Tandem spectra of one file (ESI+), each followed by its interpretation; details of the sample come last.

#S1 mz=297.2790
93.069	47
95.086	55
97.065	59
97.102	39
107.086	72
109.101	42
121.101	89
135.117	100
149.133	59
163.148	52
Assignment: C19H37O2+; most likely C19H36O2 as [M+H]+. No structure assigned. Likely class: Fatty Acyls. (p = 0.82). RT = 6.7 min.
Assigned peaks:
- 163.148: C12H19+ (C7H18O2 lost)
- 149.133: C11H17+ (C8H20O2 lost)
- 135.117: C10H15+ (C9H22O2 lost)
- 121.101: C9H13+ (C10H24O2 lost)
- 109.101: C8H13+ (C11H24O2 lost)
- 107.086: C8H11+ (C11H26O2 lost)
- 97.102: C7H13+
- 97.065: C6H9O+
- 95.086: C7H11+
- 93.069: C7H9+

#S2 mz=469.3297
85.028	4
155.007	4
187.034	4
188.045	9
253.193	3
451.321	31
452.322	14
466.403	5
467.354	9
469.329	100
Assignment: No confident formula. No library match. RT = 6.7 min

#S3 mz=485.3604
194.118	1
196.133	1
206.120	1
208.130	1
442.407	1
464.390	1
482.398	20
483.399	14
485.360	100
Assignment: Ion formula C29H50NaO4+; adduct and structure open. This ion alone may not settle the call. RT = 6.8 min

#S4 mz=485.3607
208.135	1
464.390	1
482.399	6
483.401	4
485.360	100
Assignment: Ion formula C29H50NaO4+; adduct and structure open. This ion alone may not settle the call. RT = 6.8 min

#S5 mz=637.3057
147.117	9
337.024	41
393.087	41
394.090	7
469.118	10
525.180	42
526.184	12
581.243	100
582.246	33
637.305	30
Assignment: Best ion formula, uncertain: C33H51O8P2+. (p = 0.58). RT = 6.9 min.
Assigned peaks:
- 637.305: C33H51O8P2+ (precursor)
- 581.243: C29H43O8P2+ (C4H8 lost)
- 525.180: C25H35O8P2+ (C8H16 lost)
- 469.118: C21H27O8P2+ (C12H24 lost)
- 393.087: C15H23O8P2+
- 337.024: C11H15O8P2+
- 147.117: C11H15+
Chance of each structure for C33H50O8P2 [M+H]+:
- CC(C)(C)c1ccc(OP2(=O)OCC3(CO2)COP(=O)(Oc2ccc(C(C)(C)C)cc2C(C)(C)C)OC3)c(C(C)(C)C)c1: 47%
- none of these: 53%

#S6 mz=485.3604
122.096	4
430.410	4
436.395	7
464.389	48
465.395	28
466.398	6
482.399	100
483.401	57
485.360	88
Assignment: Ion formula C29H50NaO4+; adduct and structure open. This ion alone may not settle the call. Some main peaks are unassigned, so the spectrum may be mixed. RT = 6.9 min

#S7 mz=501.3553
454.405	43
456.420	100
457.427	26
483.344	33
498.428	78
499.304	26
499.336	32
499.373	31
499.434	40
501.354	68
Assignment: Losses from the precursor: H2O to 483.344. No confident formula. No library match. RT = 7.1 min

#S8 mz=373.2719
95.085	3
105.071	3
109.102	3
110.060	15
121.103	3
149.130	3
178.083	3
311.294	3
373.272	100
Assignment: Best ion formula, uncertain: C22H38NaO3+. This ion alone may not settle the call. RT = 7.2 min

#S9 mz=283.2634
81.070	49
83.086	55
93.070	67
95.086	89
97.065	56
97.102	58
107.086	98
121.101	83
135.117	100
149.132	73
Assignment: C18H35O2+; most likely C18H34O2 as [M+H]+. No structure assigned. Likely class: Fatty Acyls. (p = 0.86). RT = 7.2 min.
Assigned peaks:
- 149.132: C11H17+ (C7H18O2 lost)
- 135.117: C10H15+ (C8H20O2 lost)
- 121.101: C9H13+ (C9H22O2 lost)
- 107.086: C8H11+ (C10H24O2 lost)
- 97.102: C7H13+ (C11H22O2 lost)
- 97.065: C6H9O+ (C12H26O lost)
- 95.086: C7H11+ (C11H24O2 lost)
- 93.070: C7H9+ (C11H26O2 lost)
- 83.086: C6H11+
- 81.070: C6H9+

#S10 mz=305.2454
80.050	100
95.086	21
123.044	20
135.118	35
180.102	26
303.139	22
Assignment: Ion formula C18H34NaO2+; adduct and structure open. This ion alone may not settle the call. RT = 7.2 min

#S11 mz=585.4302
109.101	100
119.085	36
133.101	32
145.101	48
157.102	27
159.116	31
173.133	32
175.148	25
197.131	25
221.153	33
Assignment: C40H57O3+; most likely C40H56O3 as [M+H]+. No structure assigned. Likely class: Prenol lipids. (p = 0.82). RT = 7.3 min.
Assigned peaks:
- 221.153: C14H21O2+
- 175.148: C13H19+
- 173.133: C13H17+
- 159.116: C12H15+
- 157.102: C12H13+
- 145.101: C11H13+
- 133.101: C10H13+
- 119.085: C9H11+
- 109.101: C8H13+
Chance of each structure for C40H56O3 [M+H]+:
- Antheraxanthin, CC(C=CC=C(C)C=CC1=C(C)CC(O)CC1(C)C)=CC=CC=C(C)C=CC=C(C)C=CC12OC1(C)CC(O)CC2(C)C: 24%
- capsanthin, CC(C=CC=C(C)C=CC(=O)C1(C)CC(O)CC1(C)C)=CC=CC=C(C)C=CC=C(C)C=CC1=C(C)CC(O)CC1(C)C: 21%
- CC(=O)CCCC(C)(C)C(=O)C=CC(C)=CC=CC(C)=CC=CC=C(C)C=CC=C(C)C=CC12OC1(C)CCCC2(C)C: 4%
- none of these: 51%

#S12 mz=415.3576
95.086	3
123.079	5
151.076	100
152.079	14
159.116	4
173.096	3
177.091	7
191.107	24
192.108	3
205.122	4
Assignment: Best ion formula, uncertain: C28H47O2+. Likely class: Prenol lipids. (p = 0.87). RT = 7.3 min.
Assigned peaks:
- 205.122: C13H17O2+
- 191.107: C12H15O2+
- 177.091: C11H13O2+
- 151.076: C9H11O2+
Chance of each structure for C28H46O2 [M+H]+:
- CC(C)=CCCC(C)CCCC(C)CCCC1(C)CCc2cc(O)c(C)c(C)c2O1: 28%
- CC(C)=CCCC(C)CCCC(C)CCCC1(C)CCc2c(C)c(O)cc(C)c2O1: 13%
- none of these: 59%

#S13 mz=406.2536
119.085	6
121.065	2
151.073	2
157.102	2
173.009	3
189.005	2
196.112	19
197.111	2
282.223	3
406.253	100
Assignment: [M+H]+ of C30H31N; probably diAMS, CC(C)(c1ccccc1)c1ccc(Nc2ccc(C(C)(C)c3ccccc3)cc2)cc1 or a near isomer. (p = 0.76). RT = 7.3 min.
Assigned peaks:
- 406.253: C30H32N+ (precursor)
- 196.112: C14H14N+
- 157.102: C12H13+
- 119.085: C9H11+
Chance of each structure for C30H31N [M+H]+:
- diAMS, CC(C)(c1ccccc1)c1ccc(Nc2ccc(C(C)(C)c3ccccc3)cc2)cc1: 47%
- none of these: 53%

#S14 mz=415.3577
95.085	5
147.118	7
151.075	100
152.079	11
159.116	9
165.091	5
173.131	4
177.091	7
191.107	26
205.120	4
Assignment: Best ion formula, uncertain: C28H47O2+. Likely class: Prenol lipids. (p = 0.87). RT = 7.3 min.
Assigned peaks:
- 191.107: C12H15O2+
- 177.091: C11H13O2+
- 165.091: C10H13O2+
- 159.116: C12H15+
- 151.075: C9H11O2+
- 147.118: C11H15+
- 95.085: C7H11+
Chance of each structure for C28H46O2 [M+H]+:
- CC(C)=CCCC(C)CCCC(C)CCCC1(C)CCc2cc(O)c(C)c(C)c2O1: 28%
- CC(C)=CCCC(C)CCCC(C)CCCC1(C)CCc2c(C)c(O)cc(C)c2O1: 13%
- none of these: 59%

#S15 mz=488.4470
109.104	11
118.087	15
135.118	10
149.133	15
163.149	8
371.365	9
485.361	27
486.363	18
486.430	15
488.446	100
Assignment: By mass alone: 149.133 C11H17+. No confident formula. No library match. RT = 7.4 min

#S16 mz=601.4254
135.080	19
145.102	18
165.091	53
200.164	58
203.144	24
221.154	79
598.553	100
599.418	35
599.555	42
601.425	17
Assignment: Best ion formula, uncertain: C40H57O4+. RT = 7.4 min

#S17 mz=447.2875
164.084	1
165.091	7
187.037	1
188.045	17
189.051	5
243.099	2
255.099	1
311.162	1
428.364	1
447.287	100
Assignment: C28H40NaO3+; most likely C28H40O3 as [M+Na]+. No structure assigned. Likely class: Prenol lipids. (p = 0.79). RT = 7.6 min.
Assigned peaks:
- 447.287: C28H40NaO3+ (precursor)
- 311.162: C18H24NaO3+ (C10H16 lost)
- 255.099: C14H16NaO3+ (C14H24 lost)
- 243.099: C13H16NaO3+
- 188.045: C9H9NaO3+•
- 187.037: C9H8NaO3+
- 165.091: C10H13O2+
Chance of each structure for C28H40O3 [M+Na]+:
- COC1=CC(=O)C(C)=C(CC=C(C)CCC=C(C)CCC=C(C)CCC=C(C)C)C1=O: 26%
- none of these: 74%

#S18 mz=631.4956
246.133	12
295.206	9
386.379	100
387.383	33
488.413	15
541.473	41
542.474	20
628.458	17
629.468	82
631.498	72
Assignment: No confident formula. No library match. RT = 7.7 min

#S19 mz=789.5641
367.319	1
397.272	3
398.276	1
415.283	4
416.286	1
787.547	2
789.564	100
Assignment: [M+Na]+ of C48H78O7; probably CC(CCC(=O)O)C1CCC2C3C(O)CC4CC(OC(=O)CCC(C)C5CCC6C7CCC8CC(O)CCC8(C)C7CC(O)C56C)CCC4(C)C3CCC12C or a near isomer. Likely class: Steroids and steroid derivatives. (p = 0.83). RT = 7.7 min.
Assigned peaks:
- 789.564: C48H78NaO7+ (precursor)
- 415.283: C24H40NaO4+
- 397.272: C24H38NaO3+
- 367.319: C21H44NaO3+
Chance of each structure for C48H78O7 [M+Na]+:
- CC(CCC(=O)O)C1CCC2C3C(O)CC4CC(OC(=O)CCC(C)C5CCC6C7CCC8CC(O)CCC8(C)C7CC(O)C56C)CCC4(C)C3CCC12C: 18%
- CC(CCC(=O)OC1CCC2(C)C(CCC3C2CC(O)C2(C)C(C(C)CCC(=O)O)CCC32)C1)C1CCC2C3CCC4CC(O)CCC4(C)C3CC(O)C12C: 10%
- CC(CCC(=O)OC1CCC2(C)C(C1)CC(O)C1C2CCC2(C)C(C(C)CCC(=O)O)CCC12)C1CCC2C3C(O)CC4CC(O)CCC4(C)C3CCC12C: 7%
- CC(CCC(=O)OC1CC2CC(O)CCC2(C)C2CCC3(C)C(C(C)CCC(=O)O)CCC3C12)C1CCC2C3C(O)CC4CC(O)CCC4(C)C3CCC12C: 4%
- CC(CCC(=O)OC1CCC2(C)C(CCC3C2CC(O)C2(C)C(C(C)CCC(=O)O)CCC32)C1)C1CCC2C3C(O)CC4CC(O)CCC4(C)C3CCC12C: 3%
- none of these: 58%

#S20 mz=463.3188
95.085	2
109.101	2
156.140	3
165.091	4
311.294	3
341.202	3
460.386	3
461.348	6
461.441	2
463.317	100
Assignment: Ion formula C29H44NaO3+; adduct and structure open. This ion alone may not settle the call. RT = 7.7 min

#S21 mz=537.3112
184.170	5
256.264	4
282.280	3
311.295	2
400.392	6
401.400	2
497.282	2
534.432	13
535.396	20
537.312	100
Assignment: No confident formula. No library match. RT = 7.7 min

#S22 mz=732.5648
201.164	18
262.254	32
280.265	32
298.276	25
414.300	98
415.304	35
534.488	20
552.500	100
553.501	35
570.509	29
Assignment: Ion formula C40H78NO10+; adduct and structure open. A better scan would help confirm this. RT = 7.8 min

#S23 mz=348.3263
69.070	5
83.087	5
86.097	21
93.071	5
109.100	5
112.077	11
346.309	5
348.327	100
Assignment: Ion formula C23H42NO+; adduct and structure open. A better scan would help confirm this. (p = 0.96). RT = 7.8 min.
Assigned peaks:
- 348.327: C23H42NO+ (precursor)
- 112.077: C6H10NO+
- 86.097: C5H12N+
- 69.070: C5H9+

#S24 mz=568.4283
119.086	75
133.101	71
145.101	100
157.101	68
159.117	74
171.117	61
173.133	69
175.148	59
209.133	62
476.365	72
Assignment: By mass alone: 173.133 C13H17+, 171.117 C13H15+, 159.117 C12H15+, 157.101 C12H13+, 145.101 C11H13+, 133.101 C10H13+, 119.086 C9H11+. Candidate ion formulas, none certain: C36H59NO2P+ 0.31. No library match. RT = 7.9 min

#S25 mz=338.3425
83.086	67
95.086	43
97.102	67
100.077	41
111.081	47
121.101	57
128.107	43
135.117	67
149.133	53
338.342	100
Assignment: C22H44NO+; most likely C22H43NO as [M+H]+. No structure assigned. Likely class: Fatty Acyls. (p = 0.96). RT = 7.9 min.
Assigned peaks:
- 338.342: C22H44NO+ (precursor)
- 149.133: C11H17+ (C11H27NO lost)
- 135.117: C10H15+
- 128.107: C7H14NO+
- 121.101: C9H13+
- 111.081: C7H11O+
- 97.102: C7H13+
- 95.086: C7H11+
- 83.086: C6H11+

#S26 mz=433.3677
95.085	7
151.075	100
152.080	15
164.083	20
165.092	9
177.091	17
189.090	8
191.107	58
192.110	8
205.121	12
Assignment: Best ion formula, uncertain: C28H49O3+. Likely class: Prenol lipids. (p = 0.62). RT = 8.0 min.
Assigned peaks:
- 205.121: C13H17O2+
- 191.107: C12H15O2+
- 189.090: C12H13O2+
- 177.091: C11H13O2+
- 165.092: C10H13O2+
- 164.083: C10H12O2+•
- 151.075: C9H11O2+
- 95.085: C7H11+
Chance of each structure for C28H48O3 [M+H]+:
- 13'-Hydroxy-gamma-tocopherol, Cc1c(O)cc2c(c1C)OC(C)(CCCC(C)CCCC(C)CCCC(C)CO)CC2: 10%
- Cc1c(O)cc2c(c1C)OC(C)(CCCC(C)CCCC(C)CCCC(C)C)C(O)C2 (in silico): 3%
- Cc1cc(O)c(C)c2c1OC(C)(CCCC(C)CCCC(C)CCCC(C)CO)CC2 (in silico): 3%
- none of these: 84%

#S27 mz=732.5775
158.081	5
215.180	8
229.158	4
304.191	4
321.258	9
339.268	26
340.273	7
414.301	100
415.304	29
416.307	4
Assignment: C44H78NO7+; most likely C44H77NO7 as [M+H]+. No structure assigned. (p = 0.87). RT = 8.0 min.
Assigned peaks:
- 414.301: C26H40NO3+
- 339.268: C24H35O+
- 321.258: C24H33+
- 215.180: C16H23+
- 158.081: C7H12NO3+
Chance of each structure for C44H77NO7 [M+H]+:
- CCCCCCC(O)CCCCCCCCCCC(=O)OC1CCC2(C)C(CCC3C2CC(O)C2(C)C(C(C)CCC(=O)NCC(=O)O)CCC32)C1 (in silico): 16%
- none of these: 84%

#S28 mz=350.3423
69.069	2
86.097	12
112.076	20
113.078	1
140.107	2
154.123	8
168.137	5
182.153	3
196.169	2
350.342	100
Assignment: Probably FA 18:1 amide of piperidine, C23H43NO, as [M+H]+. (p = 0.84). RT = 8.1 min.
Assigned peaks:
- 350.342: C23H44NO+ (precursor)
- 196.169: C12H22NO+ (C11H22 lost)
- 168.137: C10H18NO+ (C13H26 lost)
- 154.123: C9H16NO+ (C14H28 lost)
- 140.107: C8H14NO+
- 112.076: C6H10NO+
- 86.097: C5H12N+
- 69.069: C5H9+

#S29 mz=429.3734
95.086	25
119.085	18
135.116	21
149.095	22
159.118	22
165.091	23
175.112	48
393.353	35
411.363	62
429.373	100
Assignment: [M+H]+ of C29H48O2; a weak lead is CCC(CCC(C)C1CCC2C3C(=O)C=C4CC(O)CCC4(C)C3CCC12C)C(C)C or something close to it. Likely class: Steroids and steroid derivatives. (p = 0.50). RT = 8.1 min.
Assigned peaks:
- 429.373: C29H49O2+ (precursor)
- 411.363: C29H47O+ (H2O lost)
- 393.353: C29H45+ (2 H2O lost)
- 175.112: C12H15O+
- 165.091: C10H13O2+
- 159.118: C12H15+
- 135.116: C10H15+
- 119.085: C9H11+
- 95.086: C7H11+
Chance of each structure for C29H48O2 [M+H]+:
- CCC(CCC(C)C1CCC2C3C(=O)C=C4CC(O)CCC4(C)C3CCC12C)C(C)C: 24%
- 6alpha-hydroxystigmast-4-en-3-one, CCC(CCC(C)C1CCC2C3CC(O)C4=CC(=O)CCC4(C)C3CCC12C)C(C)C: 10%
- CCC(CCC(C)C1CCC2C3C(C=O)=C4CC(O)CCC4(C)C3CCC12C)C(C)C: 5%
- none of these: 61%

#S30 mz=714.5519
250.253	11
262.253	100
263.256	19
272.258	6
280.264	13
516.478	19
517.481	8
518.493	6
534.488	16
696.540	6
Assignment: Tentatively the lipid HexCer 34:2;O3 (C40H75NO9, [M+H]+). (p = 0.53). RT = 8.2 min.
Assigned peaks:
- 696.540: C40H74NO8+ (H2O lost)
- 534.488: C34H64NO3+ (C6H12O6 lost)
- 518.493: C34H64NO2+ (C6H12O7 lost)
- 516.478: C34H62NO2+ (C6H14O7 lost)
- 280.264: C18H34NO+
- 272.258: C16H34NO2+
- 262.253: C18H32N+
- 250.253: C17H32N+

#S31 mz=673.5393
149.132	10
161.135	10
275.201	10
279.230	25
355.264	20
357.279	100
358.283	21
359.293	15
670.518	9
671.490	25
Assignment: Best ion formula, uncertain: C42H73O6+. A better scan would help confirm this. (p = 0.89). RT = 8.2 min.
Assigned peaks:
- 357.279: C24H37O2+
- 275.201: C18H27O2+
- 149.132: C11H17+

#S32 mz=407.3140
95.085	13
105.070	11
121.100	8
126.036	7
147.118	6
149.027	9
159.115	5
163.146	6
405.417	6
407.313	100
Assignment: By mass alone: 105.070 C8H9+, 95.085 C7H11+. No confident formula. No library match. RT = 8.2 min

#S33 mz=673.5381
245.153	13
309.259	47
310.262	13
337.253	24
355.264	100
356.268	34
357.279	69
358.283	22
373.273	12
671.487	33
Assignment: [M+H]+ of C42H72O6; probably CCCCCCCCC=CCCCCCCCC(=O)OC1CCC2(C)C(C1)CC(O)C1C2CC(O)C2(C)C(C(C)CCC(=O)O)CCC12 or a near isomer. Likely class: Steroids and steroid derivatives. (p = 0.78). RT = 8.2 min.
Assigned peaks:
- 373.273: C24H37O3+
- 357.279: C24H37O2+
- 355.264: C24H35O2+
- 337.253: C24H33O+
- 309.259: C23H33+
- 245.153: C16H21O2+
Chance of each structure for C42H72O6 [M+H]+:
- CCCCCCCCC=CCCCCCCCC(=O)OC1CCC2(C)C(C1)CC(O)C1C2CC(O)C2(C)C(C(C)CCC(=O)O)CCC12: 8%
- CCCCCCC(O)CC=CCCCCCCCC(=O)OC1CCC2(C)C(CCC3C2CC(O)C2(C)C(C(C)CCC(=O)O)CCC32)C1 (in silico): 3%
- none of these: 89%

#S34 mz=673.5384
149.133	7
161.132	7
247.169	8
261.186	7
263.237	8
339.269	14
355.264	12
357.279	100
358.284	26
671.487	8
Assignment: Best ion formula, uncertain: C42H73O6+. (p = 0.55). RT = 8.2 min.
Assigned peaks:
- 357.279: C24H37O2+
- 355.264: C24H35O2+
- 339.269: C24H35O+
- 263.237: C18H31O+
- 261.186: C17H25O2+
- 247.169: C16H23O2+
- 161.132: C12H17+
- 149.133: C11H17+
Chance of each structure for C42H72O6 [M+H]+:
- CCCCCCC(O)CC=CCCCCCCCC(=O)OC1CCC2(C)C(CCC3C2CC(O)C2(C)C(C(C)CCC(=O)O)CCC32)C1 (in silico): 7%
- CCCCCCC(O)CC=CCCCCCCCC(=O)OC1CCC2(C)C(C1)CC(O)C1C2CCC2(C)C(C(C)CCC(=O)O)CCC12 (in silico): 4%
- none of these: 89%
